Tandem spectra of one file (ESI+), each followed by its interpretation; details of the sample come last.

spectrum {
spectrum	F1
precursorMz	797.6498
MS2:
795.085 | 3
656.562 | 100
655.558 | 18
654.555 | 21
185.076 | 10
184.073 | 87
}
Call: Best ion formula, uncertain: C46H90N2O6P+. (p = 0.90). tR 7.0 min.
Peaks:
184.073 C5H15NO4P+

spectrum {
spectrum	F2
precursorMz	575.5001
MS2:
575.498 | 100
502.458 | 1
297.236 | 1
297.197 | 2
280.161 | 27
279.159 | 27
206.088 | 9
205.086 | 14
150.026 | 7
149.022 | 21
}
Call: Best ion formula, uncertain: C35H68NaO4+. This ion alone may not settle the call. tR 8.3 min.

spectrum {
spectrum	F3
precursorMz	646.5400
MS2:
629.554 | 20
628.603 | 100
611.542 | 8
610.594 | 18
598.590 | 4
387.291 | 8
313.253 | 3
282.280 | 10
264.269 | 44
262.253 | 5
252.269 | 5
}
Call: Best ion formula, uncertain: C38H73NNaO5+. This ion alone may not settle the call. Much of the strong signal is not assigned to this ion. tR 8.0 min.

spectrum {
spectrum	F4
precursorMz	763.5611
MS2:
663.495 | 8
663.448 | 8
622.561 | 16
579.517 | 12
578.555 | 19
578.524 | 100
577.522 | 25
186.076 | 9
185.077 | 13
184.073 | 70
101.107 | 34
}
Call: Best ion formula, uncertain: C40H80N2O9P+. (p = 0.59). tR 7.6 min.
Peaks:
101.107 C5H13N2+
184.073 C5H15NO4P+
578.524 C33H73NO4P+ (C7H7NO5 lost)

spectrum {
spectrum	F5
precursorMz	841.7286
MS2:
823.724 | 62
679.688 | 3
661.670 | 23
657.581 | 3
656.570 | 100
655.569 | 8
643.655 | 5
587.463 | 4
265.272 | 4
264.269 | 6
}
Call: C54H97O6+; most likely C54H96O6 as [M+H]+. No structure assigned. Class: Glycerolipids. (p = 0.73). tR 8.8 min.
Peaks:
655.569 C43H75O4+ (C11H22O2 lost)
656.570 C43H76O4+•

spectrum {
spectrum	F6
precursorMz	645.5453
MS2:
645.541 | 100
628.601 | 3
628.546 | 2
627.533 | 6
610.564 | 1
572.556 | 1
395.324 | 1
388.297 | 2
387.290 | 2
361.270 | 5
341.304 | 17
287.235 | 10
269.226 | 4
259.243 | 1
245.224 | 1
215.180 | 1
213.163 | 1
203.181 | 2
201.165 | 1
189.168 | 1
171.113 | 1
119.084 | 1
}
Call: Best ion formula, uncertain: C41H73O5+. tR 8.1 min.
Peaks:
213.163 C16H21+
215.180 C16H23+
259.243 C19H31+
269.226 C20H29+
287.235 C20H31O+
341.304 C21H41O3+
387.290 C25H39O3+
627.533 C41H71O4+ (H2O lost)
645.541 C41H73O5+ (precursor)

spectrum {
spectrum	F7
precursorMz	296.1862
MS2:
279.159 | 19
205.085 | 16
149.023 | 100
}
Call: [M+NH4]+ of C16H22O4; probably Dibutyl phthalate, CCCCOC(=O)c1ccccc1C(=O)OCCCC or a near isomer. Class: Benzene and substituted derivatives. (p = 0.90). tR 7.9 min.
Ranked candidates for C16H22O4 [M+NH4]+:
0.45 Dibutyl phthalate, CCCCOC(=O)c1ccccc1C(=O)OCCCC
0.03 Diisobutyl phthalate, CC(C)COC(=O)c1ccccc1C(=O)OCC(C)C
0.52 other
Peaks:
149.023 C8H5O3+ (C8H21NO lost)
279.159 C16H23O4+ (NH3 lost)

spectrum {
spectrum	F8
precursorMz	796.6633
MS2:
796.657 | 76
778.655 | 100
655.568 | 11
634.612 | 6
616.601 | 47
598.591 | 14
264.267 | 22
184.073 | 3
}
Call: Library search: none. Formula: undetermined. Mass differences fit H2O to 778.655, C6H12O6 to 616.601. tR 7.6 min.

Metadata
Organism or sample type: Mus musculus
Genotype: wild type
Material: macrophages
Treatment: adipocyte conditioned medium, BSA
Method: QTOF positive mode
Title: Metabolomics Workbench ST000684 - GNPS - Effect of fatty acids on macrophage (wild type versus knockout) lipid levels
Keywords: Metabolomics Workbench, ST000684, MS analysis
